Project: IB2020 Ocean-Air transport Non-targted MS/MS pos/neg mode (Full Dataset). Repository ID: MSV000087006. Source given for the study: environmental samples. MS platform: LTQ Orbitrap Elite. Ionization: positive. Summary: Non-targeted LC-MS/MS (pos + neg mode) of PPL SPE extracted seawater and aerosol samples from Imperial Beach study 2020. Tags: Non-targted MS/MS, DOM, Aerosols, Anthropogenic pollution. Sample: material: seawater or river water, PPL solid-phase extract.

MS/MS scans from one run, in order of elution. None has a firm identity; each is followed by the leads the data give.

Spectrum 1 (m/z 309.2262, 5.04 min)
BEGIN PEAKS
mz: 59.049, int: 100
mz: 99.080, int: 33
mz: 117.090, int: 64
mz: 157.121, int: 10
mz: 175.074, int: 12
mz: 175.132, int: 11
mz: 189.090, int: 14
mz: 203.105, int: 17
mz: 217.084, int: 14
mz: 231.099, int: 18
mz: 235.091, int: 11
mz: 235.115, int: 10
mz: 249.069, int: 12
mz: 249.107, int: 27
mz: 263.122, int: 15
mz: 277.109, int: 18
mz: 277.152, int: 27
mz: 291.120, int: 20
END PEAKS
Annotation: [M+H]+ of C15H32O6; probably PPG (5), CC(O)COC(C)COC(C)COC(C)COC(C)CO or a near isomer.
Peak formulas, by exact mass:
  59.049: C3H7O+
  99.080: C6H11O+
  117.090: C6H13O2+
  157.121: C9H17O2+
  175.132: C9H19O3+
Chance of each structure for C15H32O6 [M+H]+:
  PPG (5), CC(O)COC(C)COC(C)COC(C)COC(C)CO: 0.43
  CC(O)COC(C)COCC(C)OCC(C)OCC(C)O: 0.09
  CC(O)COCC(C)OC(C)COCC(C)OC(C)CO: 0.04
  other: 0.44

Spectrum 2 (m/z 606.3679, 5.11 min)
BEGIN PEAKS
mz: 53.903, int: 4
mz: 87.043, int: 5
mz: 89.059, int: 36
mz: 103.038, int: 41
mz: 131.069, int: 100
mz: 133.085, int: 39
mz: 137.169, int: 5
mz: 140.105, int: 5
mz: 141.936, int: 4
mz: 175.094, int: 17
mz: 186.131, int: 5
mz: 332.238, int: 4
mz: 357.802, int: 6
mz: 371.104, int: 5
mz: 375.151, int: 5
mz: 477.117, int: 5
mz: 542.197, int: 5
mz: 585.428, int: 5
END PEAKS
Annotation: Best ion formula, uncertain: C26H56NO14+. This ion alone may not settle the call.
Peak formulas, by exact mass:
  87.043: C4H7O2+
  89.059: C4H9O2+
  103.038: C4H7O3+
  131.069: C6H11O3+
  133.085: C6H13O3+
  140.105: C8H14NO+

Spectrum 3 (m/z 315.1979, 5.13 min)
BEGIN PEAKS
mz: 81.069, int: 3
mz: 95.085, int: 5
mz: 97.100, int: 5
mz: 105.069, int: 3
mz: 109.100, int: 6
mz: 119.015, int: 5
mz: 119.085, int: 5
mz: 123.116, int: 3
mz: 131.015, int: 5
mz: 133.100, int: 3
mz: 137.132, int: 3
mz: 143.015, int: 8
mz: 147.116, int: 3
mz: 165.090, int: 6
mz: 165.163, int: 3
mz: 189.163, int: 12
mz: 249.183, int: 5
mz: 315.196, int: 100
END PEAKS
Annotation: Ranked ion formulas (unconfirmed): C17H31O3S+ (100% of fragment height). If C17H31O3S+: main product ions: 249.183 C16H25O2+, 189.163 C14H21+, 165.163 C12H21+, 165.090 C10H13O2+, 147.116 C11H15+, 143.015 C6H7O2S+, 137.132 C10H17+, 133.100 C10H13+, 131.015 C5H7O2S+, 123.116 C9H15+, 119.085 C9H11+, 119.015 C4H7O2S+, 109.100 C8H13+, 105.069 C8H9+, 97.100 C7H13+, 95.085 C7H11+, 81.069 C6H9+.

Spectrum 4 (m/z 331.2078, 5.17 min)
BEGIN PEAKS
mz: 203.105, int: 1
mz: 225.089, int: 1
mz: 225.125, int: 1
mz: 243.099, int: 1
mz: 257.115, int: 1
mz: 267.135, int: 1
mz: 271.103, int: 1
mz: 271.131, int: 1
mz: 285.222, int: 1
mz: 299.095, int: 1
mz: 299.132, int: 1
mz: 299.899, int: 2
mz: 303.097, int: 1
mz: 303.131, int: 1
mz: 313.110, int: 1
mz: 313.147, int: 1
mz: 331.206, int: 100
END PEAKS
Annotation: The ion is C15H32NaO6+. This ion alone may not settle the call.

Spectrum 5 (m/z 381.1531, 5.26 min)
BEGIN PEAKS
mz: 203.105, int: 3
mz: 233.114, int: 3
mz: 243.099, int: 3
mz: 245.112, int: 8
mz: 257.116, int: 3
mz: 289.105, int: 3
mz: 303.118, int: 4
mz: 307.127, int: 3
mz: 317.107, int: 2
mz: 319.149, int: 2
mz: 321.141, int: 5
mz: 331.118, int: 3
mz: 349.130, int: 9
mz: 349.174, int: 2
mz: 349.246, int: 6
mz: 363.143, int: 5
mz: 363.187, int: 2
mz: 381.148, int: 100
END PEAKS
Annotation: No annotation.

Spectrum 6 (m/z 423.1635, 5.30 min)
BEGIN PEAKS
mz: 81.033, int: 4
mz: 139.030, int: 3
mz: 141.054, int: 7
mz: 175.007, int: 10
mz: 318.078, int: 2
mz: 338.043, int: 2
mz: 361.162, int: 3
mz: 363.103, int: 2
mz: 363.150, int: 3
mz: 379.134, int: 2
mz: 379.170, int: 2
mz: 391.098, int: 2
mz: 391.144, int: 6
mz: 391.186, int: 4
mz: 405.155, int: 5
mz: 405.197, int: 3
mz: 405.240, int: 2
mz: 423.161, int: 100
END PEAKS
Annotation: The ion is C21H27O9+. A better scan would help confirm this.

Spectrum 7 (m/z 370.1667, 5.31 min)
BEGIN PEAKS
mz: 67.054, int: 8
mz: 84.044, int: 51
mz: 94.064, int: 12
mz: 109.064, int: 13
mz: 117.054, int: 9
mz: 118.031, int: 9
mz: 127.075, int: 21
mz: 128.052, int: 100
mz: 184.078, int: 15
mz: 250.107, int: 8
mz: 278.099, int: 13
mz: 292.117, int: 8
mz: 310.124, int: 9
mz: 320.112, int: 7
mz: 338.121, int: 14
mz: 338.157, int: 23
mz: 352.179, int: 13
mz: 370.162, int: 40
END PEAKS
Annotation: Likely formula C18H27NO5S ([M+H]+, ion C18H28NO5S+).
Peak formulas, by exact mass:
  67.054: C5H7+
  84.044: C4H6NO+
  94.064: C6H8N+
  109.064: C7H9O+
  117.054: C5H9O3+
  118.031: C4H8NOS+
  127.075: C7H11O2+
  128.052: C6H10NS+
  184.078: C9H14NOS+
  250.107: C13H16NO4+
  370.162: C18H28NO5S+ (precursor)

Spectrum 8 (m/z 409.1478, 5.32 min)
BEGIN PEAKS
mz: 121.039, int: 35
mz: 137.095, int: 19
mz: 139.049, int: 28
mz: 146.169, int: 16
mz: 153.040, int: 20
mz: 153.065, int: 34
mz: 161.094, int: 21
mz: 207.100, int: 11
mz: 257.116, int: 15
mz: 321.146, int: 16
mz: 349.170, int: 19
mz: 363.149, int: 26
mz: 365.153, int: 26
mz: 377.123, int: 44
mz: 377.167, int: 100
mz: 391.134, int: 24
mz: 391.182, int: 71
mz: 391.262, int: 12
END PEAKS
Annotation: By mass alone: 153.065 C7H9N2O2+, 137.095 C9H13O+.
